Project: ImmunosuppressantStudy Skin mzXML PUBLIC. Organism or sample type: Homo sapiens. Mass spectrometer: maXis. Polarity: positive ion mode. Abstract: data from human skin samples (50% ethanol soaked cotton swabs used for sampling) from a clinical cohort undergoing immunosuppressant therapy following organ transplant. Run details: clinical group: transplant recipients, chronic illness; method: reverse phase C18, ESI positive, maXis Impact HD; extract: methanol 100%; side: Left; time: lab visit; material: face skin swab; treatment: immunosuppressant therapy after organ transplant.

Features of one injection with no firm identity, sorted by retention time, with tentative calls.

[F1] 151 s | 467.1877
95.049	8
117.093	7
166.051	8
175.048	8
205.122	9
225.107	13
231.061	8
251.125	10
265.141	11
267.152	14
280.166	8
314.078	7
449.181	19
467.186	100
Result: Ion formula probably C21H32NaO10+. This scan alone may not settle the call.

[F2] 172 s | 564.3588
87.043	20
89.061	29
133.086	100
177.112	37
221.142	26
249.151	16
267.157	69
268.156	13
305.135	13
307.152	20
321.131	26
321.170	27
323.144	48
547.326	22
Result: Ion formula C24H54NO13+; adduct and structure open. This scan alone may not settle the call.

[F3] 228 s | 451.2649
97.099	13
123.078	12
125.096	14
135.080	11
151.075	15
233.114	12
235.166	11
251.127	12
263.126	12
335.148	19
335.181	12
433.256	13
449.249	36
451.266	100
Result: Precursor loses H2O to 433.256. Formula: undetermined. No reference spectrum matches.

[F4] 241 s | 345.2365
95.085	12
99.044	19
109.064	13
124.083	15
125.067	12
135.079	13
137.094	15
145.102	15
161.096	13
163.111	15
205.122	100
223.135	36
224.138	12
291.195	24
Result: Fragments with one fitting formula: 99.044 C5H7O2+. Formula: undetermined. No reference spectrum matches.

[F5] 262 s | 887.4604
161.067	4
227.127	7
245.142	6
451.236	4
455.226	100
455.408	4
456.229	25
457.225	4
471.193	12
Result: Ion formula probably C42H72NaO18+.

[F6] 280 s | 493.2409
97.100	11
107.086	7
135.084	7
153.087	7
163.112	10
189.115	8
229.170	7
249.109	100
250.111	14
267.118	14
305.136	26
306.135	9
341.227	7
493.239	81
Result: Fragments with one fitting formula: 107.086 C8H11+, 97.100 C7H13+. Formula: undetermined. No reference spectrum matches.

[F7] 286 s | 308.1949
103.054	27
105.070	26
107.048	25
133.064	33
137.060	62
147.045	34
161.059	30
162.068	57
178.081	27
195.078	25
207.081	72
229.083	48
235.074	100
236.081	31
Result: Fragments with one fitting formula: 105.070 C8H9+, 103.054 C8H7+. Formula: undetermined. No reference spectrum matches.

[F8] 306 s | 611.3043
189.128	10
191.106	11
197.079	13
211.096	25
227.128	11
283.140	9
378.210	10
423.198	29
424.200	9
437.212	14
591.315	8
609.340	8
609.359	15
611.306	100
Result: Ion formula probably C29H48NaO12+.

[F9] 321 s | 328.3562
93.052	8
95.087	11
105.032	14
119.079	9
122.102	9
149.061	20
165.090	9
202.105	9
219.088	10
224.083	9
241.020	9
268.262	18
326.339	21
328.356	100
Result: Ion formula probably C21H46NO+. This scan alone may not settle the call.

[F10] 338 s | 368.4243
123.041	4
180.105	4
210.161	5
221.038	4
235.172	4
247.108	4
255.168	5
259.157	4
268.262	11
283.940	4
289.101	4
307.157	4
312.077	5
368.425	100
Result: Ion formula probably C25H54N+. This scan alone may not settle the call.

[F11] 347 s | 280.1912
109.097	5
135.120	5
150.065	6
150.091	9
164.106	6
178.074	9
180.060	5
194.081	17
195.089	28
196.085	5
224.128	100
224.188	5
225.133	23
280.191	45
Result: Precursor loses C4H8 to 224.128. C16H26NO3+; most likely C16H25NO3 as [M+H]+. No structure assigned. This scan alone may not settle the call. Confidence 0.78.

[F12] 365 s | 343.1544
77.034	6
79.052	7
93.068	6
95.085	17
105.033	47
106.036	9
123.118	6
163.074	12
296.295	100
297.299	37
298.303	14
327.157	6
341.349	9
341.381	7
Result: Ion formula C20H23O5+; adduct and structure open. This scan alone may not settle the call. Some main peaks are unassigned, so the spectrum may be mixed.

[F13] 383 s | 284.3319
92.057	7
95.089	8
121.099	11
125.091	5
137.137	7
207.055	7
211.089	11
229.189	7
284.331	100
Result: Ion formula probably C19H42N+. This scan alone may not settle the call.

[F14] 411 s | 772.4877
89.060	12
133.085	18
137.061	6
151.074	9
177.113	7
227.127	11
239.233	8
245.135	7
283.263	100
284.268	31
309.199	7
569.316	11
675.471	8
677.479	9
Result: Fragments with one fitting formula: 137.061 C8H9O2+, 89.060 C4H9O2+. Formula: undetermined. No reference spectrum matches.

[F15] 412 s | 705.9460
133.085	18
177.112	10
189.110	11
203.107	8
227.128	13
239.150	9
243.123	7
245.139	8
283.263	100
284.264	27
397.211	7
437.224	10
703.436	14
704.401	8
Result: Formula: undetermined. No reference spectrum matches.

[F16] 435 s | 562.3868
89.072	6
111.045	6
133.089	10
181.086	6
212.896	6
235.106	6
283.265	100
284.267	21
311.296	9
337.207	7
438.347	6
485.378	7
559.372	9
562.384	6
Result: Fragments with one fitting formula: 111.045 C6H7O2+, 89.072 C3H9N2O+. Formula: undetermined. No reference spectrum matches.

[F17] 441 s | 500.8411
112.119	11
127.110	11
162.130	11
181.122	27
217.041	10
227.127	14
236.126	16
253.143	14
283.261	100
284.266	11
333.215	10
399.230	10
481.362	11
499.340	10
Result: Formula: undetermined. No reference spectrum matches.

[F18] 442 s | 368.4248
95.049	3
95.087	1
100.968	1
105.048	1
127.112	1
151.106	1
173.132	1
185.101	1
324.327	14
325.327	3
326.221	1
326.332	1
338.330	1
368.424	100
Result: Ion formula probably C25H54N+.

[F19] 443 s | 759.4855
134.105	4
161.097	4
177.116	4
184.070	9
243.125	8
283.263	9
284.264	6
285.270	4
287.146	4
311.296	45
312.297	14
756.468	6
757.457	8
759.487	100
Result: Formula: undetermined. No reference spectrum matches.

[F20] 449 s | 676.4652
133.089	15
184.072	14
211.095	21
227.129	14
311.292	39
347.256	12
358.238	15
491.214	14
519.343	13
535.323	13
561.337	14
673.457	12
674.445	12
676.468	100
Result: Formula: undetermined. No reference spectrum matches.

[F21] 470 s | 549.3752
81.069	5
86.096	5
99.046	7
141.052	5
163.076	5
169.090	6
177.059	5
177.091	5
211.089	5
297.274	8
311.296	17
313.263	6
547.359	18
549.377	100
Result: Fragments with one fitting formula: 86.096 C5H12N+, 81.069 C6H9+. Possible markers: 86.096 (leucine or isoleucine immonium). Formula: undetermined. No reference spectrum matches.

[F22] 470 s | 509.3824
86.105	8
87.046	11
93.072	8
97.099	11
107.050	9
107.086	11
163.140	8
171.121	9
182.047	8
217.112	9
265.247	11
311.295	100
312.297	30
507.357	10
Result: Fragments with one fitting formula: 107.086 C8H11+, 107.050 C7H7O+. Formula: undetermined. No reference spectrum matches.

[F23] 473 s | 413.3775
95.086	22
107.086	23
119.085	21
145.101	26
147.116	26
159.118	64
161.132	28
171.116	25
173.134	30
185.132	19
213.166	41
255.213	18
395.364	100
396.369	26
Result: Ion formula C29H49O+; adduct and structure open.

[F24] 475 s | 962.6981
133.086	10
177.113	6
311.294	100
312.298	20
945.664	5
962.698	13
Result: C48H100NO17+; most likely C48H96O17 as [M+NH4]+. No structure assigned. Confidence 0.81.
Possible structures for C48H96O17 [M+NH4]+ (probability): CCCCCCCCCCCCCCCCCC(=O)OCCOCCOCCOCCOCCOCCOCCOCCOCCOCCOCCOCCOCCOCCOCCO (in silico), p=16%; other, p=84%

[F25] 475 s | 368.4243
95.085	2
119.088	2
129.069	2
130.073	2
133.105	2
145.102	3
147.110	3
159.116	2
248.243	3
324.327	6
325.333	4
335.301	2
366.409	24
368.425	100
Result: Ion formula probably C25H54N+.

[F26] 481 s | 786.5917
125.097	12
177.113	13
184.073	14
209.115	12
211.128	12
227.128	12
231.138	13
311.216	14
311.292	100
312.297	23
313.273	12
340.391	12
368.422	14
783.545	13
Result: Ion formula C40H84NO13+; adduct and structure open. This scan alone may not settle the call.

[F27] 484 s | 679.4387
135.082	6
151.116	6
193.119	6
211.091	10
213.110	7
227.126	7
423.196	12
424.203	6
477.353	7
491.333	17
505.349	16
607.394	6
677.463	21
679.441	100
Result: Ion formula probably C36H64NaO10+. This ion alone may not settle the call.

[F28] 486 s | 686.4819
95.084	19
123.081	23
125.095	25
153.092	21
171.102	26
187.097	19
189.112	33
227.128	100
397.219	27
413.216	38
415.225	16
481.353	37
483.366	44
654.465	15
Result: Ion formula probably C37H68NO10+.

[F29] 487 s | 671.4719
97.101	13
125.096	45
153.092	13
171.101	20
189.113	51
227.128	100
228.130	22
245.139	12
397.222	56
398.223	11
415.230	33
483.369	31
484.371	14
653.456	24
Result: Peaks explained: 483.369 C28H51O6+, 415.230 C21H35O8+, 397.222 C21H33O7+, 189.113 C9H17O4+, 171.101 C9H15O3+, 125.096 C8H13O+. Ion formula probably C37H67O10+.
